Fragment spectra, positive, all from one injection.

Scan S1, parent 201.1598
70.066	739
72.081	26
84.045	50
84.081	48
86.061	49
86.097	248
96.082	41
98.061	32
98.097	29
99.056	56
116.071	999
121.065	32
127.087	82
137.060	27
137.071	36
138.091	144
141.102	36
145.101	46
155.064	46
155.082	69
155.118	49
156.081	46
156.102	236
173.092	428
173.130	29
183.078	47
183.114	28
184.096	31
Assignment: Likely formula C10H20N2O2 ([M+H]+, ion C10H21N2O2+). Confidence 0.72. RT = 278 s.
Peaks:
  70.066: C4H8N+ (C6H13NO2 lost)
  84.045: C4H6NO+ (C6H15NO lost)
  84.081: C5H10N+ (C5H11NO2 lost)
  86.061: C4H8NO+ (C6H13NO lost)
  86.097: C5H12N+ (C5H9NO2 lost)
  96.082: C6H10N+ (C4H11NO2 lost)
  99.056: C4H7N2O+ (C6H14O lost)
  116.071: C5H10NO2+ (C5H11N lost)
  127.087: C6H11N2O+ (C4H10O lost)
  138.091: C8H12NO+ (C2H9NO lost)
  155.118: C8H15N2O+ (C2H6O lost)
  156.102: C8H14NO2+ (C2H7N lost)

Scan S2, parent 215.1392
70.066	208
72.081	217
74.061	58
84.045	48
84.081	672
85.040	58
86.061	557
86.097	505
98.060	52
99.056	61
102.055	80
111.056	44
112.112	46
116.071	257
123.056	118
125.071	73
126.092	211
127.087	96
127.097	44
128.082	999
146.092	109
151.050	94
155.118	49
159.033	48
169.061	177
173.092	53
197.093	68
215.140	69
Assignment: Likely formula C10H18N2O3 ([M+H]+, ion C10H19N2O3+). Confidence 0.75. RT = 279 s.
Peaks:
  70.066: C4H8N+ (C6H11NO3 lost)
  72.081: C4H10N+ (C6H9NO3 lost)
  74.061: C3H8NO+ (C7H11NO2 lost)
  84.045: C4H6NO+ (C6H13NO2 lost)
  84.081: C5H10N+ (C5H9NO3 lost)
  85.040: C3H5N2O+ (C7H14O2 lost)
  86.061: C4H8NO+ (C6H11NO2 lost)
  86.097: C5H12N+ (C5H7NO3 lost)
  98.060: C5H8NO+ (C5H11NO2 lost)
  99.056: C4H7N2O+ (C6H12O2 lost)
  102.055: C4H8NO2+ (C6H11NO lost)
  111.056: C5H7N2O+ (C5H12O2 lost)
  112.112: C7H14N+ (C3H5NO3 lost)
  116.071: C5H10NO2+ (C5H9NO lost)
  125.071: C6H9N2O+ (C4H10O2 lost)
  126.092: C7H12NO+ (C3H7NO2 lost)
  127.087: C6H11N2O+ (C4H8O2 lost)
  155.118: C8H15N2O+ (C2H4O2 lost)
  173.092: C7H13N2O3+ (C3H6 lost)
  215.140: C10H19N2O3+ (precursor)

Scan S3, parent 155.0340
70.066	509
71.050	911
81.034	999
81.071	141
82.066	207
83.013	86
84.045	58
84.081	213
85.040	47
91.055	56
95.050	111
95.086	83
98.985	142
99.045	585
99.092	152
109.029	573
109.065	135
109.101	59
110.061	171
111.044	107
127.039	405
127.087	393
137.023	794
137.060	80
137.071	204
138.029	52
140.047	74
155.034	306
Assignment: Neutral losses: H2O to 137.023, CO to 127.039, CH2O2 to 109.029, C2H2O3 to 81.034. Fragments with one fitting formula: 127.039 C6H7O3+, 111.044 C6H7O2+, 109.029 C6H5O2+, 99.045 C5H7O2+, 95.050 C6H7O+, 83.013 C4H3O2+, 81.034 C5H5O+. No confident formula. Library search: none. RT = 280 s

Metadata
Organism: Streptomyces cattleya
Acquired on: Q Exactive
Sample: extract: PBS; genotype: wild type; medium: R5A
Title: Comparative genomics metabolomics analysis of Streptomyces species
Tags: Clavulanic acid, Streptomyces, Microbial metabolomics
